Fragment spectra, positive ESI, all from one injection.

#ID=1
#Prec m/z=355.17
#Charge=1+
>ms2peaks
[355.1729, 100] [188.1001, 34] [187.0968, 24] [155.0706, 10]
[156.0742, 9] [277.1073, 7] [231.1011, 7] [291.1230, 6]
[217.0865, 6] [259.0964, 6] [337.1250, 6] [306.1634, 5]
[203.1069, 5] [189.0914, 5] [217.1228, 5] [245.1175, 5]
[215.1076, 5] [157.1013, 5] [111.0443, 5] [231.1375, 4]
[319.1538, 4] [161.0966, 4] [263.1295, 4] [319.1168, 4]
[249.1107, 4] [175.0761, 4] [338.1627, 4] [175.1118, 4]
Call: Fragments with one fitting formula: 157.1013 C12H13+, 155.0706 C8H11O3+, 111.0443 C6H7O2+. Eluted at 5.4 min.

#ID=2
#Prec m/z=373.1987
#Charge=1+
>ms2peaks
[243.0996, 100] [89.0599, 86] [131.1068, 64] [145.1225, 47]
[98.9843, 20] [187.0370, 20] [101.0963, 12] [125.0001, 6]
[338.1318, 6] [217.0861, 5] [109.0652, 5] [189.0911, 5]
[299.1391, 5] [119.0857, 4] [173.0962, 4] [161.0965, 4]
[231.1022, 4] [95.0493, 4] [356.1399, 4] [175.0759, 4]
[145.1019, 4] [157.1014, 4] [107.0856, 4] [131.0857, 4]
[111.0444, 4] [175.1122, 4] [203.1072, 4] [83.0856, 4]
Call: Fragments with one fitting formula: 145.1225 C8H17O2+, 131.1068 C7H15O2+, 109.0652 C7H9O+, 101.0963 C6H13O+, 89.0599 C4H9O2+. Eluted at 5.6 min.

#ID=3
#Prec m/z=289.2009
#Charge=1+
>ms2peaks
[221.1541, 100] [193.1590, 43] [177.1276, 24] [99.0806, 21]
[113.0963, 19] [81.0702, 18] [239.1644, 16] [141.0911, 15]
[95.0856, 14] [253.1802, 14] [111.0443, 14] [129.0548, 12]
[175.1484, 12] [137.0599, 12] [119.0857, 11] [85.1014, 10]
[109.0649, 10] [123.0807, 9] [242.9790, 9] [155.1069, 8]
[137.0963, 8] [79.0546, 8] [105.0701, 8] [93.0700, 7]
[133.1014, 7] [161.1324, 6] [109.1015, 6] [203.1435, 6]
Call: Fragments with one fitting formula: 155.1069 C9H15O2+, 141.0911 C8H13O2+, 129.0548 C6H9O3+, 113.0963 C7H13O+, 109.1015 C8H13+, 99.0806 C6H11O+, 95.0856 C7H11+, 85.1014 C6H13+, 81.0702 C6H9+, 79.0546 C6H7+. Eluted at 5.8 min.

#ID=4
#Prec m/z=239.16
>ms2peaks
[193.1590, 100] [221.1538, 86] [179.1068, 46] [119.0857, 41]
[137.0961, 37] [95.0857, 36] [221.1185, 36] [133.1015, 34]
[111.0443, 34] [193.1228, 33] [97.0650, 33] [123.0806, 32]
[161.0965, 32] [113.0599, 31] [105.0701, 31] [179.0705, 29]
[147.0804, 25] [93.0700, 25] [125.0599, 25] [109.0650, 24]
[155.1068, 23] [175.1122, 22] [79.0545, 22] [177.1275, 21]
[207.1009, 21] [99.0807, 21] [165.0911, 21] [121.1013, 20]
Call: Not annotated. Eluted at 6.0 min.

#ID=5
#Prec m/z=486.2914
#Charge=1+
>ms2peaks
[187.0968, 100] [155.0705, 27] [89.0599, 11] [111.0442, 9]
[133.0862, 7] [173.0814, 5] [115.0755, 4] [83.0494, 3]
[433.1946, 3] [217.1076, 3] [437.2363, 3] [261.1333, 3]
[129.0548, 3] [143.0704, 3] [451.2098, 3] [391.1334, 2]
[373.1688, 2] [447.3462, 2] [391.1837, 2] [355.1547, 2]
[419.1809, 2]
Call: Fragments with one fitting formula: 173.0814 C8H13O4+, 155.0705 C8H11O3+, 133.0862 C6H13O3+, 111.0442 C6H7O2+, 89.0599 C4H9O2+. Eluted at 6.0 min.

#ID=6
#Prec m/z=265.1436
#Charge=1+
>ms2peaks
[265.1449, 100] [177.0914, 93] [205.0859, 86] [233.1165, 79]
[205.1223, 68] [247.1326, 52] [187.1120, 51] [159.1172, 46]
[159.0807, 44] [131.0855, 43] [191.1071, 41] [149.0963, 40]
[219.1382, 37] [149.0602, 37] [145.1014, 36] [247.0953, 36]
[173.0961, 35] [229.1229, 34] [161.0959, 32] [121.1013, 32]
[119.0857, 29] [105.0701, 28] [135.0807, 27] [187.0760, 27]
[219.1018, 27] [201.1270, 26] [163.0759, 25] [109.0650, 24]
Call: Fragments with one fitting formula: 173.0961 C12H13O+, 161.0959 C11H13O+, 159.1172 C12H15+, 149.0963 C10H13O+, 145.1014 C11H13+, 135.0807 C9H11O+, 131.0855 C10H11+, 121.1013 C9H13+, 119.0857 C9H11+, 109.0650 C7H9O+, 105.0701 C8H9+. Eluted at 6.0 min.

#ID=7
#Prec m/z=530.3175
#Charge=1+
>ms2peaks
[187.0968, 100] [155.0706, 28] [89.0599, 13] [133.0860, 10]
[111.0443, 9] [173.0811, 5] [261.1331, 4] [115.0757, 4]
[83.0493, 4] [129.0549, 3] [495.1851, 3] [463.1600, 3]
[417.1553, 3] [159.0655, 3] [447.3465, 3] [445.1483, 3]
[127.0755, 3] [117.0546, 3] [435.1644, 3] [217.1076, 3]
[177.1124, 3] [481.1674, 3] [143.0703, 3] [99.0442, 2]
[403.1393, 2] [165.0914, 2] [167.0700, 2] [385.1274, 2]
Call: Fragments with one fitting formula: 173.0811 C8H13O4+, 155.0706 C8H11O3+, 133.0860 C6H13O3+, 111.0443 C6H7O2+, 89.0599 C4H9O2+. Eluted at 6.1 min.

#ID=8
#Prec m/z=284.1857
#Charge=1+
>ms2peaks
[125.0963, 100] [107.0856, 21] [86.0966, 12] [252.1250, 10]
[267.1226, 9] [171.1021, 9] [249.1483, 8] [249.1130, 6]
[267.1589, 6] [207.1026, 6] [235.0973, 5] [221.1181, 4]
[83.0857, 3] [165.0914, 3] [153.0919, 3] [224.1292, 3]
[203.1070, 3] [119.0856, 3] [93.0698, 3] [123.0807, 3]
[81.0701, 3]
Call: Fragments with one fitting formula: 171.1021 C9H15O3+, 125.0963 C8H13O+, 107.0856 C8H11+, 86.0966 C5H12N+. Eluted at 6.4 min.

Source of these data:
Source given for the study: environmental samples
Mass spectrometer: Q Exactive
Study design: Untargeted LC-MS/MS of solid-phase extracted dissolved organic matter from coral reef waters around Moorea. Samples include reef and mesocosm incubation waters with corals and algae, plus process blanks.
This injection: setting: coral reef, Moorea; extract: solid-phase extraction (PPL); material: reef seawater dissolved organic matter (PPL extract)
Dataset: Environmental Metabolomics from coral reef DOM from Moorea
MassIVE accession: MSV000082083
